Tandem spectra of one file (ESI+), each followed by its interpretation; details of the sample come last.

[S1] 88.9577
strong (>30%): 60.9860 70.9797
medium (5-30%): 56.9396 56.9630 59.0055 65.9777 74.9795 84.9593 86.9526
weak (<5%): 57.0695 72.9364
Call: Reads as inorganic or metal-containing ion. Confidence 0.80. RT = 22.4 min

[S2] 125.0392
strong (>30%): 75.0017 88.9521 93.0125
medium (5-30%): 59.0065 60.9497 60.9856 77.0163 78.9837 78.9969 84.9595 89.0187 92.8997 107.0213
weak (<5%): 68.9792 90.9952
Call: Probably not a sample metabolite as such: aluminium adduct ion, AlC2H10O4+. Confidence 0.68. RT = 22.4 min

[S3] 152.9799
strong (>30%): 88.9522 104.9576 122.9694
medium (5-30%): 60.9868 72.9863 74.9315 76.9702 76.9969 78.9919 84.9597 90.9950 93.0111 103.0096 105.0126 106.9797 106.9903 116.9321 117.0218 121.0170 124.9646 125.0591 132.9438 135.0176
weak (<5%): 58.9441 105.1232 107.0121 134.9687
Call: Reads as inorganic or metal-containing ion. A better scan would help confirm this. Confidence 0.78. RT = 22.5 min

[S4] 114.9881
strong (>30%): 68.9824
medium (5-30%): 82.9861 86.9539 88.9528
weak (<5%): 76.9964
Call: Reads as inorganic or metal-containing ion. Confidence 0.80. RT = 22.5 min

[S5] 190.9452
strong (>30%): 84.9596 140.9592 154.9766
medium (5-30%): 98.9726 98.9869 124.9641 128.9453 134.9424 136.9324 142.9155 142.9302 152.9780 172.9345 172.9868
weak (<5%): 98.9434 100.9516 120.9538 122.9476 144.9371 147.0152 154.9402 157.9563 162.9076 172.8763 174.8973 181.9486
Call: Reads as inorganic or metal-containing ion. Confidence 0.80. RT = 22.5 min

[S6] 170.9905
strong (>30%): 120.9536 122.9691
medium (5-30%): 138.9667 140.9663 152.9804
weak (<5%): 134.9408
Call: Reads as inorganic or metal-containing ion. Confidence 0.80. RT = 22.5 min

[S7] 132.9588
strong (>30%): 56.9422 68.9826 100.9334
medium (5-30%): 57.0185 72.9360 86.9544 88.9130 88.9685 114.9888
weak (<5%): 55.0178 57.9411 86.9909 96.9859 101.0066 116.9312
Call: Reads as inorganic or metal-containing ion. Confidence 0.80. RT = 22.6 min

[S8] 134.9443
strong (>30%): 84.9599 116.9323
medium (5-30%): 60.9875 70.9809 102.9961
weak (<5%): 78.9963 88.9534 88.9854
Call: Reads as inorganic or metal-containing ion. Confidence 0.80. RT = 22.6 min

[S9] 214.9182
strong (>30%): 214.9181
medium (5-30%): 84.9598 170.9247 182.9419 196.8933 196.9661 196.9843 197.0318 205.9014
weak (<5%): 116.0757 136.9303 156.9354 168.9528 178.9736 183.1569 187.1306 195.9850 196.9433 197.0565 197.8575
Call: Reads as inorganic or metal-containing ion. A better scan would help confirm this. Confidence 0.78. RT = 22.6 min

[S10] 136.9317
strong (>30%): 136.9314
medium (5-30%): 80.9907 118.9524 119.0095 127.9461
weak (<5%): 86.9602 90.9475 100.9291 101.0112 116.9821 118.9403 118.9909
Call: Reads as inorganic or metal-containing ion. A better scan would help confirm this. Confidence 0.75. RT = 22.6 min

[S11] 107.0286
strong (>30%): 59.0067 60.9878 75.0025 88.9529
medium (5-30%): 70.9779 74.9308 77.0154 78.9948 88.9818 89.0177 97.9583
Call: Neutral losses: H2O to 89.0177, CH4O to 75.0025. RT = 22.7 min

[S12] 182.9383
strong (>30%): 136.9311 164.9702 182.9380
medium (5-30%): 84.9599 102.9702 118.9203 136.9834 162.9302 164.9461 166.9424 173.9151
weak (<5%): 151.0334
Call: Reads as inorganic or metal-containing ion. Confidence 0.80. RT = 22.7 min

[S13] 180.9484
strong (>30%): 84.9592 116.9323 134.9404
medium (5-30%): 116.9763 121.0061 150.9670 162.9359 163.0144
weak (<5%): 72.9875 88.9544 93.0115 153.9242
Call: Reads as inorganic or metal-containing ion. Confidence 0.80. RT = 22.7 min

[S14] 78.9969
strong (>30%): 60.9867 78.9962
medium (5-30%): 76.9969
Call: Reads as inorganic or metal-containing ion. A better scan would help confirm this. Confidence 0.75. RT = 22.7 min

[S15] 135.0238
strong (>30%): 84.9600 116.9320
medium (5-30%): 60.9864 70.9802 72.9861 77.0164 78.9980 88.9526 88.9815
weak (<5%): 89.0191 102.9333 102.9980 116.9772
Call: Reads as inorganic or metal-containing ion. Confidence 0.80. RT = 22.7 min

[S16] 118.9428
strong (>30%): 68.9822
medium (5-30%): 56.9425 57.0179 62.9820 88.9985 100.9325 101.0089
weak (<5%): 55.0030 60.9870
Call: Reads as inorganic or metal-containing ion. Confidence 0.80. RT = 22.8 min

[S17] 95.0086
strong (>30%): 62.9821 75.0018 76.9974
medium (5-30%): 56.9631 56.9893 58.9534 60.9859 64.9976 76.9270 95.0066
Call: Neutral losses: H2O to 76.9974, HF to 75.0018, CH2O to 64.9976, CH4O to 62.9821. RT = 22.8 min

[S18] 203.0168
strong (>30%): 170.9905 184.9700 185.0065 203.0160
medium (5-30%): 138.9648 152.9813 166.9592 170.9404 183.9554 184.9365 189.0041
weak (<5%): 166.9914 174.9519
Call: Reads as inorganic or metal-containing ion. A better scan would help confirm this. Confidence 0.78. RT = 22.8 min

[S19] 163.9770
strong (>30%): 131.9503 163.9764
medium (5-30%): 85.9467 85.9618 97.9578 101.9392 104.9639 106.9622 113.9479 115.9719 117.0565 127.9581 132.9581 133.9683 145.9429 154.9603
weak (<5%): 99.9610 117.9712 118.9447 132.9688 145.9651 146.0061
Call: Reads as inorganic or metal-containing ion. Confidence 0.80. RT = 22.9 min

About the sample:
Source: Mus musculus
Mass spectrometer: 6545 Q-TOF LC/MS
Preparation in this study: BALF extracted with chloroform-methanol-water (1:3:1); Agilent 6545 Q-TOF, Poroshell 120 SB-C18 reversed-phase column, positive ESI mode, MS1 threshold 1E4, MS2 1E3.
Study design: Bronchoalveolar lavage fluid from mice with or without induced acute respiratory distress syndrome (ARDS) was profiled by untargeted LC-MS/MS. ARDS mice received sham, LPS, or engineered extracellular vesicles (IL4 or IL10) treatments, compared with healthy controls.
Health: healthy
Treatment: no ARDS, untreated
Material: bronchoalveolar lavage fluid
Latitude and longitude as deposited: 40.00 N, 83.02 W
Extract: chloroform-methanol-water (1:3:1)
Data set: Untargeted metabolomics of mice BALF (treatment of ARDS with EVs) (POS mode 1E4 1E3)
